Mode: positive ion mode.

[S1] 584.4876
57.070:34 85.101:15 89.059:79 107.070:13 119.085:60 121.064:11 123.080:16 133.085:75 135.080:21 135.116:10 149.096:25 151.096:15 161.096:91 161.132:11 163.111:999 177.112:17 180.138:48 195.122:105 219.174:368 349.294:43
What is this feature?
Candidate ion formulas, none certain: C34H66NO6+ (94% of fragment height). The first would be C34H62O6 as [M+NH4]+. Assuming C34H66NO6+: main product ions: 349.294 C19H41O5+, 219.174 C15H23O+, 195.122 C8H19O5+, 180.138 C11H18NO+, 163.111 C11H15O+, 161.096 C11H13O+, 119.085 C9H11+. Elutes at 12.8 min.

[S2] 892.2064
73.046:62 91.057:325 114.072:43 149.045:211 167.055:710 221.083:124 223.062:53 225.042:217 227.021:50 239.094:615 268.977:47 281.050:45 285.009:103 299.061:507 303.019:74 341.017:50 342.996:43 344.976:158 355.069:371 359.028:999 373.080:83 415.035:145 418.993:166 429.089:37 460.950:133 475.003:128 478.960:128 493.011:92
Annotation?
Likely siloxane background ion. Estimated probability 0.95. Elutes at 12.8 min.

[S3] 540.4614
57.067:12 57.070:45[C4H9+] 85.101:14 89.059:49 105.070:12 119.085:43[C9H11+] 133.085:37 135.080:20 149.095:20 151.096:88[C6H15O4+] 161.096:81[C11H13O+] 163.111:999[C11H15O+] 180.138:92[C11H18NO+] 219.173:619[C15H23O+] 256.262:25 283.223:13 284.291:13 305.267:22 311.292:15 325.234:24 327.249:90 328.253:24
Best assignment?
Ion formula probably C32H62NO5+. Estimated probability 0.59. Elutes at 12.9 min.
Structure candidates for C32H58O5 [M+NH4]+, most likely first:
- CCCCCCCCCCCOCCOCCOCCOCc1cc(C(C)(C)C)c(O)c(C(C)(C)C)c1 (in silico): 13%
- other: 87%

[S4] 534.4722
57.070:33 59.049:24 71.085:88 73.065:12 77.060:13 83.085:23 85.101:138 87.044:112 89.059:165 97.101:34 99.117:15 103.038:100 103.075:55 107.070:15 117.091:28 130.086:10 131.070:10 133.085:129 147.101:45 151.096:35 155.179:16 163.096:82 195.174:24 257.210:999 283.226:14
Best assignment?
Candidate ion formulas, none certain: C30H64NO6+ (91% of fragment height). The first would be C30H60O6 as [M+NH4]+. Assuming C30H64NO6+: fragment formulas: 257.210 C15H29O3+, 163.096 C7H15O4+, 147.101 C7H15O3+, 103.075 C5H11O2+, 103.038 C4H7O3+, 87.044 C4H7O2+, 85.101 C6H13+, 71.085 C5H11+. Elutes at 13.1 min.

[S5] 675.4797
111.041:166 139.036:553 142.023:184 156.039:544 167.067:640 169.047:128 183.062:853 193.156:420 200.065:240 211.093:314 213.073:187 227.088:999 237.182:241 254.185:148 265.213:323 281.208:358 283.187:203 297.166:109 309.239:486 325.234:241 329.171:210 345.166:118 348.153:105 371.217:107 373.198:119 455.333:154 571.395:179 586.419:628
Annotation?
Candidate ion formulas, none certain: C38H68NaO8+ (100% of fragment height). Elutes at 13.3 min.

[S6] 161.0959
60.058:6 76.103:8 82.010:7 82.952:7 102.023:7 105.070:22[C8H9+] 123.014:6 130.887:8 133.065:21[C9H9O+] 133.101:50[C10H13+] 146.073:9 161.096:999[C11H13O+ precursor]
What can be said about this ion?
The ion is C11H13O+. This scan alone may not settle the call. Estimated probability 0.98. Elutes at 15.5 min.

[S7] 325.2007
52.018:24 54.081:24 55.069:25 58.085:27 61.965:26 68.030:26 82.878:27 84.069:27 109.909:29 144.994:29 191.106:32 192.097:30 209.116:488[C12H17O3+] 219.101:66 233.117:53 237.111:999[C13H17O4+] 237.133:36 261.111:33 262.107:27 269.138:120[C14H21O5+] 283.853:35 307.159:54
Identity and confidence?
Ion formula probably C18H29O5+. This scan alone may not settle the call. Estimated probability 0.54. Elutes at 15.6 min.

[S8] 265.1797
100.003:16 100.075:18 103.848:15 104.091:16 153.055:30[C8H9O3+] 162.887:16 163.111:24[C11H15O+] 177.090:31[C11H13O2+] 191.107:47[C12H15O2+] 205.049:17 205.086:39 205.122:33 205.159:19[C14H21O+] 209.117:141[C12H17O3+] 219.101:34 219.137:20[C14H19O2+] 247.133:22 265.179:999[C16H25O3+ precursor]
Which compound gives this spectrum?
Ion C16H25O3+, likely [M+H]+ of C16H24O3; structure open. Estimated probability 0.73. Elutes at 15.6 min.

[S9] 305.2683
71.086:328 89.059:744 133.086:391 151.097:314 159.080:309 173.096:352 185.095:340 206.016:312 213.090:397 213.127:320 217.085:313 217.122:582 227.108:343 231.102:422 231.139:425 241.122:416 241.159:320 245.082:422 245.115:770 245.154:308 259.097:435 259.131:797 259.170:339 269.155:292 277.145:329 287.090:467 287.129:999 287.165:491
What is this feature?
By mass alone: 133.086 C6H13O3+, 89.059 C4H9O2+, 71.086 C5H11+. Elutes at 15.7 min.

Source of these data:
Source given for the study: environmental samples
Instrument: Q Exactive
Study design: Deep (>500 m) Pacific Ocean seawater samples from several sites were analysed for refractory dissolved organic matter by untargeted mass spectrometry. The design is descriptive across sampling sites, with blanks and standards as controls.
Material: deep seawater dissolved organic matter
Setting: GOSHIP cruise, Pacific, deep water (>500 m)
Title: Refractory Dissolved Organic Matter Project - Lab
Tags: dissolved organic matter
MassIVE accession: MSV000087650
